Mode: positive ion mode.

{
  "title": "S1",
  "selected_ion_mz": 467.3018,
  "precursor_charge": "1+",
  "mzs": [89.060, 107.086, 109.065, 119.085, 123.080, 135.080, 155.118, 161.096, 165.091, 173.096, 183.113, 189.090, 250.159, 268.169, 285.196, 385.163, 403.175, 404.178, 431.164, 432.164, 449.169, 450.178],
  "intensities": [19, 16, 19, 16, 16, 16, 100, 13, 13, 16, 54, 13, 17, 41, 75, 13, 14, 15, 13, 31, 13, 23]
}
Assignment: Likely formula C27H38N4O3 ([M+H]+, ion C27H39N4O3+). tR 6.1 min.
Structure candidates for C27H38N4O3 [M+H]+, most likely first: CC(C)C(C(=O)NC(Cc1ccccc1)CC(O)C(N)Cc1ccccc1)N1CCCNC1=O 0.50; none of these 0.50
Fragment ions: 285.196: C18H25N2O+; 268.169: C18H22NO+; 250.159: C18H20N+; 183.113: C9H15N2O2+; 173.096: C12H13O+; 165.091: C10H13O2+; 161.096: C11H13O+; 155.118: C8H15N2O+; 135.080: C9H11O+; 123.080: C8H11O+; 119.085: C9H11+; 109.065: C7H9O+; 107.086: C8H11+

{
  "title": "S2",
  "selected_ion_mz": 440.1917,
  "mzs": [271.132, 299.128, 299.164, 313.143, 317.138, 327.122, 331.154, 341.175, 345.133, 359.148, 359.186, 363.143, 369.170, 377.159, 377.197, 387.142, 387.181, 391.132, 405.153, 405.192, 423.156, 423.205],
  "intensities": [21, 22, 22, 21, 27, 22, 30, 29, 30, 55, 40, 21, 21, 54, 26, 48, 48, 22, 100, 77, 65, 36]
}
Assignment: Likely formula C21H26O9 ([M+NH4]+, ion C21H30NO9+). tR 6.2 min.
Fragment ions: 377.159: C20H25O7+ (CH5NO2 lost); 363.143: C19H23O7+ (C2H7NO2 lost); 359.148: C20H23O6+ (CH7NO3 lost); 345.133: C19H21O6+ (C2H9NO3 lost); 331.154: C19H23O5+; 327.122: C19H19O5+; 317.138: C18H21O5+; 313.143: C19H21O4+; 299.164: C19H23O3+; 299.128: C18H19O4+; 271.132: C17H19O3+

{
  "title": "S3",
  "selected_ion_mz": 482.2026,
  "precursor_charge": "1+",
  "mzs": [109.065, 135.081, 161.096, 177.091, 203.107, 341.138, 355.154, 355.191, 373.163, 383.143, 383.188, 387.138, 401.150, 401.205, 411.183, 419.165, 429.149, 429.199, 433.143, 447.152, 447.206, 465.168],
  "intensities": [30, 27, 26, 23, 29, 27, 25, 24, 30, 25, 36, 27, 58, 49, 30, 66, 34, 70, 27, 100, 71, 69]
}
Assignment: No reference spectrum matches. No confident formula. Small ions: 135.081 C9H11O+, 109.065 C7H9O+. tR 6.2 min.

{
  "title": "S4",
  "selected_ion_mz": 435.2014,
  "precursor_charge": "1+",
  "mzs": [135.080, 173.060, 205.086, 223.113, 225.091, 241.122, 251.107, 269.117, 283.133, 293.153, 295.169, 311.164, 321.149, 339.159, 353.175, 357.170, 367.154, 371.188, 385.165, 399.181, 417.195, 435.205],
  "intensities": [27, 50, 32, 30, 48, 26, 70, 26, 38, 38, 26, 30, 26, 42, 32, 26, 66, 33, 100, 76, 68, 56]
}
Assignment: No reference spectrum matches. Formula candidates: C23H31O8+ (score 0.63, explains 79%). If right, neutral C23H30O8, [M+H]+. If C23H31O8+: peaks explained: 399.181 C23H27O6+, 385.165 C22H25O6+, 367.154 C22H23O5+, 357.170 C21H25O5+, 353.175 C22H25O4+, 339.159 C21H23O4+, 321.149 C21H21O3+, 311.164 C20H23O3+, 295.169 C20H23O2+, 293.153 C20H21O2+, 283.133 C18H19O3+, 269.117 C17H17O3+, 241.122 C16H17O2+, 225.091 C15H13O2+, 205.086 C12H13O3+, 173.060 C11H9O2+, 135.080 C9H11O+. tR 6.2 min.

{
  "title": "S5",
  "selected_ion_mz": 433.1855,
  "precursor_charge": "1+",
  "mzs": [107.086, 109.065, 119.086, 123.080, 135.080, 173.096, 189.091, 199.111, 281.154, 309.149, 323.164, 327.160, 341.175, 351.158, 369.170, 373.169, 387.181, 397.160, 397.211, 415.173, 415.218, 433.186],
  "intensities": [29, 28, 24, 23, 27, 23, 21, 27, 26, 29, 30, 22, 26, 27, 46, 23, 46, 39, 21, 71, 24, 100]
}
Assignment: Likely formula C23H28O8 ([M+H]+, ion C23H29O8+). tR 6.2 min.
Fragment ions: 433.186: C23H29O8+ (precursor); 387.181: C22H27O6+ (CH2O2 lost); 369.170: C22H25O5+ (CH2O2 + H2O lost); 351.158: C22H23O4+ (CH6O4 lost); 341.175: C21H25O4+ (C2H4O4 lost); 327.160: C20H23O4+; 323.164: C21H23O3+; 309.149: C20H21O3+; 281.154: C19H21O2+; 199.111: C14H15O+; 189.091: C12H13O2+; 173.096: C12H13O+; 135.080: C9H11O+; 123.080: C8H11O+; 119.086: C9H11+; 109.065: C7H9O+; 107.086: C8H11+

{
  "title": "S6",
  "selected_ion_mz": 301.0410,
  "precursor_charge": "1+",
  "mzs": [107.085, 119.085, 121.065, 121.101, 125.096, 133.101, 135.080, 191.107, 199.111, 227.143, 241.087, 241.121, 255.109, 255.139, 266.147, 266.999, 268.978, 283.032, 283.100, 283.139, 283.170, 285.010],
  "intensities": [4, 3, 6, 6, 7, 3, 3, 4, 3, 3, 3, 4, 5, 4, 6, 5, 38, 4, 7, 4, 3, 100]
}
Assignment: Reads as siloxane background ion. tR 6.3 min.

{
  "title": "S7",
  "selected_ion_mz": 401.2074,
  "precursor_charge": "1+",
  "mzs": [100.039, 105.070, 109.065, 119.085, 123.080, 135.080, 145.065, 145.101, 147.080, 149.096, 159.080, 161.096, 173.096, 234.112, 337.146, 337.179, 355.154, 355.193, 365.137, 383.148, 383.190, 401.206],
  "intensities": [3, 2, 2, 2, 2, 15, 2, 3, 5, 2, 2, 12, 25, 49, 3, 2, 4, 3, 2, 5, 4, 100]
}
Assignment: Tentative composition C22H29N2O5+. tR 6.3 min.
Fragment ions: 401.206: C22H29N2O5+ (precursor); 355.154: C21H23O5+ (CH6N2 lost); 234.112: C13H16NO3+; 173.096: C12H13O+; 161.096: C11H13O+; 159.080: C11H11O+; 147.080: C10H11O+; 145.101: C11H13+; 145.065: C10H9O+; 135.080: C9H11O+; 123.080: C8H11O+; 119.085: C9H11+; 109.065: C7H9O+; 105.070: C8H9+; 100.039: C4H6NO2+

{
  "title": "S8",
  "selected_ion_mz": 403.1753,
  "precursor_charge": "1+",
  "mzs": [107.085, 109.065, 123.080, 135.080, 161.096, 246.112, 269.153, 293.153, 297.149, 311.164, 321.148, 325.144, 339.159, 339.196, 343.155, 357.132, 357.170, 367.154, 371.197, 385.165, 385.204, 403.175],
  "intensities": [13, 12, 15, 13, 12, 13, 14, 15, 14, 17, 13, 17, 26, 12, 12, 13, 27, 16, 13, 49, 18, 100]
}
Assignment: Ion formula C22H27O7+; adduct and structure open. This scan alone may not settle the call. tR 6.3 min.
Fragment ions: 403.175: C22H27O7+ (precursor); 385.165: C22H25O6+ (H2O lost); 367.154: C22H23O5+ (2 H2O lost); 357.170: C21H25O5+ (CH2O2 lost); 357.132: C20H21O6+ (C2H6O lost); 343.155: C20H23O5+ (C2H4O2 lost); 339.159: C21H23O4+ (CH2O2 + H2O lost); 325.144: C20H21O4+ (C2H6O3 lost); 321.148: C21H21O3+ (CH6O4 lost); 311.164: C20H23O3+ (C2H4O4 lost); 297.149: C19H21O3+; 293.153: C20H21O2+; 269.153: C18H21O2+; 161.096: C11H13O+; 135.080: C9H11O+; 123.080: C8H11O+; 109.065: C7H9O+; 107.085: C8H11+

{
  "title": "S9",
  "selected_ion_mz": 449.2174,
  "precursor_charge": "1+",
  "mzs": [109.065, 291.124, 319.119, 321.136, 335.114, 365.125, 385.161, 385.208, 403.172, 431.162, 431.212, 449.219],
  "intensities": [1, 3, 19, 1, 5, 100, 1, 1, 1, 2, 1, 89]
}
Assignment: Tentative composition C24H33O8+. This scan alone may not settle the call. tR 6.3 min.

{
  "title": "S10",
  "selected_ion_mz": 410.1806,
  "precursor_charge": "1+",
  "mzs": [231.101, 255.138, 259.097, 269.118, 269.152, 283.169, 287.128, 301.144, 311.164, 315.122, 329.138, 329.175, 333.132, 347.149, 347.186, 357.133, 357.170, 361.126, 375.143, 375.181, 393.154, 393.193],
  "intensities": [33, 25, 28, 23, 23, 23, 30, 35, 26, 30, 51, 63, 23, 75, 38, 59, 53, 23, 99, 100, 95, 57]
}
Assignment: Likely formula C20H24O8 ([M+NH4]+, ion C20H28NO8+). tR 6.3 min.
Fragment ions: 393.154: C20H25O8+ (NH3 lost); 375.143: C20H23O7+ (H2O + NH3 lost); 357.133: C20H21O6+ (2 H2O + NH3 lost); 347.149: C19H23O6+ (CH5NO2 lost); 333.132: C18H21O6+ (C2H7NO2 lost); 329.138: C19H21O5+ (CH7NO3 lost); 315.122: C18H19O5+ (C2H9NO3 lost); 301.144: C18H21O4+; 287.128: C17H19O4+; 283.169: C19H23O2+; 269.118: C17H17O3+; 259.097: C15H15O4+; 255.138: C17H19O2+; 231.101: C14H15O3+

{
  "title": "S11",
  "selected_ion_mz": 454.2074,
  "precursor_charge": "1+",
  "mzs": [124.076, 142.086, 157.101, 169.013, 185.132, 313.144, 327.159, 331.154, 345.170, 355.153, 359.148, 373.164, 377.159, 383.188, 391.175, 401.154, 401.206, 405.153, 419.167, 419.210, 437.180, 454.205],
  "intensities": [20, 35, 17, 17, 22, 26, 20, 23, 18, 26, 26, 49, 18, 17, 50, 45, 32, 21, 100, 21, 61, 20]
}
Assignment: Ion formula C22H32NO9+; adduct and structure open. tR 6.3 min.
Fragment ions: 454.205: C22H32NO9+ (precursor); 437.180: C22H29O9+ (NH3 lost); 391.175: C21H27O7+ (CH5NO2 lost); 377.159: C20H25O7+ (C2H7NO2 lost); 373.164: C21H25O6+ (CH7NO3 lost); 359.148: C20H23O6+ (C2H9NO3 lost); 355.153: C21H23O5+ (CH9NO4 lost); 345.170: C20H25O5+; 331.154: C19H23O5+; 327.159: C20H23O4+; 313.144: C19H21O4+; 185.132: C14H17+; 169.013: C7H5O5+; 157.101: C12H13+

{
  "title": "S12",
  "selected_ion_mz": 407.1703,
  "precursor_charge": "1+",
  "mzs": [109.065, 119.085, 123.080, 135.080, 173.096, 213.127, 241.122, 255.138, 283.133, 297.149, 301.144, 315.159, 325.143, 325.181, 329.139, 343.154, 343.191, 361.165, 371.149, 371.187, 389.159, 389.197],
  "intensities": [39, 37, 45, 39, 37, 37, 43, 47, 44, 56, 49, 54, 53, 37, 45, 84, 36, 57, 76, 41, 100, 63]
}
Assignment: Ion formula C21H27O8+; adduct and structure open. This scan alone may not settle the call. tR 6.4 min.
Fragment ions: 389.159: C21H25O7+ (H2O lost); 371.149: C21H23O6+ (2 H2O lost); 361.165: C20H25O6+ (CH2O2 lost); 343.154: C20H23O5+ (CH2O2 + H2O lost); 329.139: C19H21O5+ (C2H6O3 lost); 325.143: C20H21O4+ (CH6O4 lost); 315.159: C19H23O4+ (C2H4O4 lost); 301.144: C18H21O4+; 297.149: C19H21O3+; 283.133: C18H19O3+; 255.138: C17H19O2+; 241.122: C16H17O2+; 213.127: C15H17O+; 173.096: C12H13O+; 135.080: C9H11O+; 123.080: C8H11O+; 119.085: C9H11+; 109.065: C7H9O+

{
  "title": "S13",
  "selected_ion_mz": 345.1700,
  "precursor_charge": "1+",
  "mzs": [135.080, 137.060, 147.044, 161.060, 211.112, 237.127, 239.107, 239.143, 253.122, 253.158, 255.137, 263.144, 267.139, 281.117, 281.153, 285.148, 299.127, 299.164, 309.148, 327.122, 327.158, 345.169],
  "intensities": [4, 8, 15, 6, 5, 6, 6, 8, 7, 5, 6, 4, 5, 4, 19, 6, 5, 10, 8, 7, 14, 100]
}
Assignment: Ion formula C20H25O5+; adduct and structure open. tR 6.4 min.
Fragment ions: 345.169: C20H25O5+ (precursor); 327.158: C20H23O4+ (H2O lost); 309.148: C20H21O3+ (2 H2O lost); 299.164: C19H23O3+ (CH2O2 lost); 299.127: C18H19O4+ (C2H6O lost); 285.148: C18H21O3+ (C2H4O2 lost); 281.117: C18H17O3+ (C2H8O2 lost); 267.139: C18H19O2+ (C2H6O3 lost); 263.144: C19H19O+ (CH6O4 lost); 255.137: C17H19O2+ (C3H6O3 lost); 253.158: C18H21O+ (C2H4O4 lost); 253.122: C17H17O2+ (C3H8O3 lost); 239.143: C17H19O+; 239.107: C16H15O2+; 237.127: C17H17O+; 211.112: C15H15O+; 161.060: C10H9O2+; 147.044: C9H7O2+; 137.060: C8H9O2+; 135.080: C9H11O+

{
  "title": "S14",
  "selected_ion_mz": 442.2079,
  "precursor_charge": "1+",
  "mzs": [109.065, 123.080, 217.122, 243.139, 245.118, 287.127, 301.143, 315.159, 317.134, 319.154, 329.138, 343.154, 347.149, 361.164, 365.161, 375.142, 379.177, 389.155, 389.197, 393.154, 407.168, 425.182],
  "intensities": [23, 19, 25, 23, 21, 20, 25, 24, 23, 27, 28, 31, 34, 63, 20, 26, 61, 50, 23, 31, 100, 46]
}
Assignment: Likely formula C21H28O9 ([M+NH4]+, ion C21H32NO9+). tR 6.4 min.
Fragment ions: 393.154: C20H25O8+ (CH7NO lost); 361.164: C20H25O6+ (CH7NO3 lost); 347.149: C19H23O6+ (C2H9NO3 lost); 343.154: C20H23O5+ (CH9NO4 lost); 329.138: C19H21O5+; 319.154: C18H23O5+; 315.159: C19H23O4+; 301.143: C18H21O4+; 245.118: C15H17O3+; 217.122: C14H17O2+; 123.080: C8H11O+; 109.065: C7H9O+

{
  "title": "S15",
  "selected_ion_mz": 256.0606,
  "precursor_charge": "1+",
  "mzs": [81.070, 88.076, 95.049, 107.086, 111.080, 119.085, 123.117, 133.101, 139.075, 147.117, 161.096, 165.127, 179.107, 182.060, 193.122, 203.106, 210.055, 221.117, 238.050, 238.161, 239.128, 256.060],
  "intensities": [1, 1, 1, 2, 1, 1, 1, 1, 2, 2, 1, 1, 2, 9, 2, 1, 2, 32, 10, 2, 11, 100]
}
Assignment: Likely formula C14H9NO4 ([M+H]+, ion C14H10NO4+). tR 6.4 min.

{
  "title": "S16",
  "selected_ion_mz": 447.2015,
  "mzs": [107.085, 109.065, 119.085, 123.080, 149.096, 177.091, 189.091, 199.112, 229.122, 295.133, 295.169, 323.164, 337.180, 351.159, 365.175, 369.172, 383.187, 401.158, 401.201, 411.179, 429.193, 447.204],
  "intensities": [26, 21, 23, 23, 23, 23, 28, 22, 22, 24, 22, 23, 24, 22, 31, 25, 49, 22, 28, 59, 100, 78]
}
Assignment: Likely formula C24H30O8 ([M+H]+, ion C24H31O8+). tR 6.5 min.
Fragment ions: 447.204: C24H31O8+ (precursor); 365.175: C23H25O4+ (CH6O4 lost); 351.159: C22H23O4+ (C2H8O4 lost); 337.180: C22H25O3+; 323.164: C21H23O3+; 295.169: C20H23O2+; 295.133: C19H19O3+; 229.122: C15H17O2+; 199.112: C14H15O+; 189.091: C12H13O2+; 177.091: C11H13O2+; 149.096: C10H13O+; 123.080: C8H11O+; 119.085: C9H11+; 109.065: C7H9O+; 107.085: C8H11+

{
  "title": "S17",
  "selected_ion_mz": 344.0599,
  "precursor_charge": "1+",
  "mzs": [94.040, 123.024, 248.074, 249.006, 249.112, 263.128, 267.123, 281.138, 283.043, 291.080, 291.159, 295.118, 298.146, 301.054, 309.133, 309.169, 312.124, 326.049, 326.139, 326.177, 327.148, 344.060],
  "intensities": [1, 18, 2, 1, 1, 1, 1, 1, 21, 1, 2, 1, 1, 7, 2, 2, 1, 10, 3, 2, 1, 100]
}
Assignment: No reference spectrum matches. No confident formula. Precursor loses H2O to 326.049, HNCO to 301.054. tR 6.5 min.

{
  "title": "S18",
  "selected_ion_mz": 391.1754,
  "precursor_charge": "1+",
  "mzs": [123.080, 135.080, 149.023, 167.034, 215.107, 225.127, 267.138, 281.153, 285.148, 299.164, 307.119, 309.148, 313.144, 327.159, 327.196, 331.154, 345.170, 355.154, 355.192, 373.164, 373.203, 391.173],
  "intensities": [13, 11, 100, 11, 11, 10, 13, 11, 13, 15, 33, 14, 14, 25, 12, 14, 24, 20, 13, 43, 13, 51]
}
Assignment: Likely formula C21H26O7 ([M+H]+, ion C21H27O7+). tR 6.5 min.
Structure candidates for C21H26O7 [M+H]+, most likely first: Salvinorin B, COC(=O)C1CC(O)C(=O)C2C1(C)CCC1C(=O)OC(c3ccoc3)CC12C 0.12; C=C1CC23CC1(O)CCC2C12C=COC(O1)C(C)(C(=O)OC)C2C3C(=O)OC 0.10; CCOC(=O)C1CC(O)CC2C1C1CC3(OC(c4ccoc4)CC23C)C(=O)O1 0.06; none of these 0.72
Fragment ions: 391.173: C21H27O7+ (precursor); 373.164: C21H25O6+ (H2O lost); 355.154: C21H23O5+ (2 H2O lost); 345.170: C20H25O5+ (CH2O2 lost); 331.154: C19H23O5+ (C2H4O2 lost); 327.159: C20H23O4+ (CH2O2 + H2O lost); 313.144: C19H21O4+ (C2H6O3 lost); 309.148: C20H21O3+ (CH6O4 lost); 299.164: C19H23O3+ (C2H4O4 lost); 285.148: C18H21O3+; 281.153: C19H21O2+; 267.138: C18H19O2+; 225.127: C16H17O+; 215.107: C14H15O2+; 167.034: C8H7O4+; 149.023: C8H5O3+; 135.080: C9H11O+; 123.080: C8H11O+

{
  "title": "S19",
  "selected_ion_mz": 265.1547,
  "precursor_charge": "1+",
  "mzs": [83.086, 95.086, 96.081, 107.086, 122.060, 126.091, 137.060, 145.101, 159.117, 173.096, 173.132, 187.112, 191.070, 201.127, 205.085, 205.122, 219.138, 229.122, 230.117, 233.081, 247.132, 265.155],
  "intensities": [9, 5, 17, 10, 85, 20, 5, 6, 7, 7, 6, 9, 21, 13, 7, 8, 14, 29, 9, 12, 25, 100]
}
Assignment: Likely formula C14H20N2O3 ([M+H]+, ion C14H21N2O3+). tR 6.5 min.
Fragment ions: 265.155: C14H21N2O3+ (precursor); 230.117: C14H16NO2+ (H2O + NH3 lost); 205.122: C13H17O2+ (CH4N2O lost); 205.085: C12H13O3+ (C2H8N2 lost); 191.070: C11H11O3+ (C3H10N2 lost); 187.112: C13H15O+ (CH6N2O2 lost); 173.132: C13H17+ (CH4N2O3 lost); 173.096: C12H13O+ (C2H8N2O2 lost); 159.117: C12H15+; 145.101: C11H13+; 137.060: C8H9O2+; 126.091: C7H12NO+; 122.060: C7H8NO+; 107.086: C8H11+; 96.081: C6H10N+; 95.086: C7H11+; 83.086: C6H11+

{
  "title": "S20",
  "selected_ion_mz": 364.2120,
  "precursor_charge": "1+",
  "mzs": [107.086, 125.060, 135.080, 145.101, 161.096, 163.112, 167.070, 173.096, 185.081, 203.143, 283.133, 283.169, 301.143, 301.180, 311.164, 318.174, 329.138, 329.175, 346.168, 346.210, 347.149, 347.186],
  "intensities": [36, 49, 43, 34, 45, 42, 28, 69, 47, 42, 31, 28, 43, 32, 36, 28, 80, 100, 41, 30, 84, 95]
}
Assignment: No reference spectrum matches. No confident formula. Precursor loses NH3 to 347.186, H2O + NH3 to 329.175. Small ions: 163.112 C11H15O+, 145.101 C11H13+, 135.080 C9H11O+, 125.060 C7H9O2+, 107.086 C8H11+. tR 6.6 min.

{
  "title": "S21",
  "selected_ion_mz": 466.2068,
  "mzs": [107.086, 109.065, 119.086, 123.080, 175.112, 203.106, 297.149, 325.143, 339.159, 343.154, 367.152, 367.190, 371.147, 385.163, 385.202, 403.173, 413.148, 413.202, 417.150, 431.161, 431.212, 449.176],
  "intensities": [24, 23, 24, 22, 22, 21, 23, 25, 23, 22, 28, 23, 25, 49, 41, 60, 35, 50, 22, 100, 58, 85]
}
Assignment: Likely formula C23H28O9 ([M+NH4]+, ion C23H32NO9+). tR 6.6 min.

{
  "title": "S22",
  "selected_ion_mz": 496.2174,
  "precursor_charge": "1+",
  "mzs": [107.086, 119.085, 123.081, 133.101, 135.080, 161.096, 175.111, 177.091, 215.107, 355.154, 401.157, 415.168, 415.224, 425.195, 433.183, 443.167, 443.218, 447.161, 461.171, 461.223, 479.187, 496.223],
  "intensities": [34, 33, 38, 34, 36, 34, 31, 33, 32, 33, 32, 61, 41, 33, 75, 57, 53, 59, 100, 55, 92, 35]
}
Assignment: Likely formula C24H30O10 ([M+NH4]+, ion C24H34NO10+). tR 6.6 min.
Fragment ions: 496.223: C24H34NO10+ (precursor); 355.154: C21H23O5+; 215.107: C14H15O2+; 177.091: C11H13O2+; 175.111: C12H15O+; 161.096: C11H13O+; 135.080: C9H11O+; 133.101: C10H13+; 123.081: C8H11O+; 119.085: C9H11+; 107.086: C8H11+

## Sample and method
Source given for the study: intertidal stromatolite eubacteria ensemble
Instrument: Q Exactive
Site: S1
Extract: methanol (100%)
Setting: stromatolite barrage pool
Material: pool water (dissolved organic matter)
Method: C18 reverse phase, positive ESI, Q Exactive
Project: South African (Nov 2018) stromatolites Dissolved Organic Matter analysis of Schoenmakerskop barrage pool
Repository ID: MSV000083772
